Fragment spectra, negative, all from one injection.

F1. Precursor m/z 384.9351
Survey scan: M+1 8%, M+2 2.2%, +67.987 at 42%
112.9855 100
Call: Likely salt cluster ion: C6H6O12Na5-. Eluted at 856 s. CE 30.

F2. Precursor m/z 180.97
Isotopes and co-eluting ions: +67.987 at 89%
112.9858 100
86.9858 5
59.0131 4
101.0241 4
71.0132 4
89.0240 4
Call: Reads as inorganic or metal-containing ion. Eluted at 859 s. CE 30.

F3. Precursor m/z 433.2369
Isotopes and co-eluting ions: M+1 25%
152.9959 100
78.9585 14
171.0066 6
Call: No formula scored well. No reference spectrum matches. Eluted at 860 s. CE 30.

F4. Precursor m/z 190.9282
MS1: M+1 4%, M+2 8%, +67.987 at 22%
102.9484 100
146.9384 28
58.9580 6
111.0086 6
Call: Reads as inorganic or metal-containing ion. Eluted at 861 s. CE 30.

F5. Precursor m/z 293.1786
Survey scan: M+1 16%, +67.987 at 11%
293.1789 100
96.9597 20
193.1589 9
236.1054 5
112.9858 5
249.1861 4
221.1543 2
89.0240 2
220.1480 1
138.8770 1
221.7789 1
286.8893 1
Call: Small ions: 89.0240 C3H5O3-. No formula scored well. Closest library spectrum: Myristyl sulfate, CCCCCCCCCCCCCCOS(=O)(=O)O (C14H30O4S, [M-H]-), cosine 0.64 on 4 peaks; too weak to name it. Eluted at 862 s. CE 30.

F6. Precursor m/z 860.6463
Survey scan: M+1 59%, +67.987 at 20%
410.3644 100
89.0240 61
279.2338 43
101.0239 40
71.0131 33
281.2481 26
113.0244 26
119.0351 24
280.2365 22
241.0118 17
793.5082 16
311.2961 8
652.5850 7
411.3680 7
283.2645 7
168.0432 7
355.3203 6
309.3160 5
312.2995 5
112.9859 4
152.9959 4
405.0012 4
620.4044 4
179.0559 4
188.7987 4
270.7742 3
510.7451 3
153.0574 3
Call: Small ions: 119.0351 C4H7O4-, 113.0244 C5H5O3-, 101.0239 C4H5O3-, 89.0240 C3H5O3-. Possible markers: 113.0244 (hexuronic acid or hexose fragment), 89.0240 (lactate). No formula scored well. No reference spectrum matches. Eluted at 864 s. CE 30.

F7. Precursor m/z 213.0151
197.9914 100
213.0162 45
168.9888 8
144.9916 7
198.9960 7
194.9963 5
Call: No formula scored well. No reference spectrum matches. Eluted at 864 s. CE 30.

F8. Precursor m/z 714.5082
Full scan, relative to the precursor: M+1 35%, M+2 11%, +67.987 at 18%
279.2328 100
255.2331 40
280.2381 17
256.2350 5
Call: No formula scored well. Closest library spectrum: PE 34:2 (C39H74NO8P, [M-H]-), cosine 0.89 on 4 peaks; too weak to name it. Eluted at 865 s. CE 30.

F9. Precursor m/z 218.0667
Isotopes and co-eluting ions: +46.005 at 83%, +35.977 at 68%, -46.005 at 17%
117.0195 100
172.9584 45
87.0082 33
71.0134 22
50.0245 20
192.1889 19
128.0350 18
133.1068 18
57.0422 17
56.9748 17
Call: Small ions: 128.0350 C5H6NO3-, 117.0195 C4H5O4-, 87.0082 C3H3O3-, 71.0134 C3H3O2-. No formula scored well. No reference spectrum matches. Eluted at 866 s. CE 30.

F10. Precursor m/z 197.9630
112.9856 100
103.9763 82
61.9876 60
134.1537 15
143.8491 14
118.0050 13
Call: Reads as inorganic or metal-containing ion. Eluted at 867 s. CE 30.

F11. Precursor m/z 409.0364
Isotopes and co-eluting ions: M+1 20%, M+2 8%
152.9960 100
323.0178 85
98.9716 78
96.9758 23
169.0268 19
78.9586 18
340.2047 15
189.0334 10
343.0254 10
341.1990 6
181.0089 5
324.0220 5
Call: No formula scored well. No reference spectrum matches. Eluted at 867 s. CE 30.

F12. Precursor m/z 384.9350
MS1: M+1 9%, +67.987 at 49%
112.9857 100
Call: Likely salt cluster ion: C6O6F9Na2-. Eluted at 869 s. CE 30.

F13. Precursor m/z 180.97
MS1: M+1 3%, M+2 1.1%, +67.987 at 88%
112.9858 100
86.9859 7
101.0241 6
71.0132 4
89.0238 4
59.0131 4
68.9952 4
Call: Reads as inorganic or metal-containing ion. Eluted at 870 s. CE 30.

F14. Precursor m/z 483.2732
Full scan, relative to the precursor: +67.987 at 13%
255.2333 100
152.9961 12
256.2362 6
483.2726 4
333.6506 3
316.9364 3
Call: No formula scored well. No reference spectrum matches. Eluted at 871 s. CE 30.

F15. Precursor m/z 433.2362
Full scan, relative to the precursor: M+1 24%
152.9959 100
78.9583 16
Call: No formula scored well. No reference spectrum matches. Eluted at 871 s. CE 30.

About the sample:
Species: Zea mays
MS platform: Thermo Q Exactive Orbitrap
Study design: Maize plants were grown under different temperature regimes (normal, hot day, hot day and hot night). Developing kernels were sampled at several days after pollination.
Sample: treatment: control temperature (normal day / normal night); time: 16 days after pollination; material: Maize kernel; method: negative mode; chromatography: Reversed phase; ACE Excel 2 C18-PFP (100 x 2.1mm, 2um)
Study: 2014 Biotron Experiment Metabolites
Accession: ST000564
